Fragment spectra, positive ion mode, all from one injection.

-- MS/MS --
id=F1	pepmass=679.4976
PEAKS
377.2660 ... 100 "C21H38NaO4+"
677.5307 ... 80
401.2680 ... 56
679.4930 ... 26 "precursor"
378.2699 ... 26
323.2561 ... 15 "C18H36NaO3+"
617.5065 ... 12
125.0195 ... 11
402.2764 ... 10
125.0959 ... 10 "C8H13O+"
379.2673 ... 9
399.2509 ... 8 "C23H36NaO4+"
219.1121 ... 7
189.1609 ... 7
171.1138 ... 7
149.1331 ... 7 "C11H17+"
109.1032 ... 7
618.5228 ... 7
252.0740 ... 6
161.1245 ... 6
215.0539 ... 6 "C7H12NaO6+"
403.2659 ... 6
620.4265 ... 6
165.1294 ... 6
333.2428 ... 6 "C21H33O3+"
552.3431 ... 6
307.6913 ... 6
123.0883 ... 6
Tentative composition C41H68NaO6+. Observed at 16.2 min.

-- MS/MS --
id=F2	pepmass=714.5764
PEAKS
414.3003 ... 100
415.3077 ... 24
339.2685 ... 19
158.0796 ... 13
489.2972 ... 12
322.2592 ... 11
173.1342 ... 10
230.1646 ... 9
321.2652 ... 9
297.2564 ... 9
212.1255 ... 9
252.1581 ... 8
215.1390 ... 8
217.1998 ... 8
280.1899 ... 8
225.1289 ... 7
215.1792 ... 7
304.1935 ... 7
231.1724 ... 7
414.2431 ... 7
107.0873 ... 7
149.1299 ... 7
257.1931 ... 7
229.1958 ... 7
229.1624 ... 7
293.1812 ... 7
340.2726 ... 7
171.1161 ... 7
By mass alone: 171.1161 C13H15+. Observed at 15.7 min.

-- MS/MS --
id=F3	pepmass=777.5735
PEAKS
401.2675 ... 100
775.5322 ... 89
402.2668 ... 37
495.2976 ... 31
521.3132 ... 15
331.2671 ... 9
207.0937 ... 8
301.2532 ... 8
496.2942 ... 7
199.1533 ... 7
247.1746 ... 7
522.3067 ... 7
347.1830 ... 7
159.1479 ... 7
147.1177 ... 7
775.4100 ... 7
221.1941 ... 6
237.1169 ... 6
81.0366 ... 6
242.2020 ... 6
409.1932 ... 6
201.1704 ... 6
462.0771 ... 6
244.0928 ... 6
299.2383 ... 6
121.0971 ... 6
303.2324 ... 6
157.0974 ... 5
By mass alone: 157.0974 C7H13N2O2+, 147.1177 C11H15+, 121.0971 C4H13N2O2+. Observed at 15.9 min.

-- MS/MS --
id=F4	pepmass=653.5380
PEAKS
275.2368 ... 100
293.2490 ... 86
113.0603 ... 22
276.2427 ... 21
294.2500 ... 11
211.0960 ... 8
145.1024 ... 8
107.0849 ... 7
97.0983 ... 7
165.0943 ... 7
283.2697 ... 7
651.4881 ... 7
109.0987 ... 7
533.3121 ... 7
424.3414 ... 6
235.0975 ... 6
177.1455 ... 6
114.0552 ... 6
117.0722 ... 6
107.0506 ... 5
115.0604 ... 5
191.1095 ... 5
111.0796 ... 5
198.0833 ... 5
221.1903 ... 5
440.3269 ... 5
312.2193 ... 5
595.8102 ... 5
By mass alone: 114.0552 C5H8NO2+, 113.0603 C6H9O2+, 107.0849 C8H11+. Observed at 15.6 min.

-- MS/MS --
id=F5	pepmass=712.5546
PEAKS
414.3026 ... 100 "C26H40NO3+"
339.2677 ... 42 "C24H35O+"
321.2597 ... 34 "C24H33+"
415.3084 ... 23
215.1829 ... 20
187.1483 ... 16 "C14H19+"
431.2410 ... 14 "C25H35O6+"
133.1015 ... 14 "C10H13+"
149.1339 ... 14
161.1343 ... 13
278.1794 ... 12
229.1895 ... 10
189.1637 ... 10 "C14H21+"
177.1267 ... 9 "C12H17O+"
211.1447 ... 9
229.1644 ... 9
147.1160 ... 8 "C11H15+"
305.1617 ... 8
109.1018 ... 8 "C8H13+"
198.1120 ... 8 "C10H16NO3+"
173.1327 ... 7 "C13H17+"
145.1004 ... 7 "C11H13+"
129.0734 ... 7
297.2596 ... 7 "C22H33+"
175.1191 ... 7
203.1819 ... 7
432.2413 ... 7
95.0876 ... 6
Tentative composition C44H74NO6+. Confidence 0.87. Observed at 14.9 min.
Chance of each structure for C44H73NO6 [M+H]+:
- CCCCCC=CCC=CCCCCCCCC(=O)OC1CCC2(C)C(CCC3C2CC(O)C2(C)C(C(C)CCC(=O)NCC(=O)O)CCC32)C1, p=0.23
- not listed, p=0.77

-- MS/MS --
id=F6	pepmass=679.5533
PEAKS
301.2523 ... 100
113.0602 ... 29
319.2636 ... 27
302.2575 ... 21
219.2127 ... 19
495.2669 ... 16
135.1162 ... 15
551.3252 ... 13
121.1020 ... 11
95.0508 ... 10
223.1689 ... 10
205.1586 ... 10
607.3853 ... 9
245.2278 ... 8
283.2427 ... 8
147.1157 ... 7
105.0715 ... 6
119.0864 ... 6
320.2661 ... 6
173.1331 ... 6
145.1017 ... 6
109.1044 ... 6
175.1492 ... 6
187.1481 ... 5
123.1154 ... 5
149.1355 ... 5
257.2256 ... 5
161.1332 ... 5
By mass alone: 173.1331 C13H17+, 145.1017 C11H13+, 135.1162 C10H15+, 121.1020 C9H13+, 119.0864 C9H11+, 113.0602 C6H9O2+. Observed at 15.7 min.

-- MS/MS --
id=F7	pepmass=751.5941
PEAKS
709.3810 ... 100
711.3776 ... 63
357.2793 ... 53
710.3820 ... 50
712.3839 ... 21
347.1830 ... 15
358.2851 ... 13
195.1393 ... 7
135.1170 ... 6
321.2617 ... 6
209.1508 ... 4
Tentative composition C48H79O6+. A better scan would help confirm this. Much of the strong signal is not assigned to this ion. Observed at 15.1 min.

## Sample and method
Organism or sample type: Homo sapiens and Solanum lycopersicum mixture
Mass spectrometer: maXis
Run details: serum percent: 0; material: mixture of human serum (NIST SRM 1950), human fecal extracts and tomato seedling extract; extract: 70/30 methanol/water, SPE Oasis HLB
Data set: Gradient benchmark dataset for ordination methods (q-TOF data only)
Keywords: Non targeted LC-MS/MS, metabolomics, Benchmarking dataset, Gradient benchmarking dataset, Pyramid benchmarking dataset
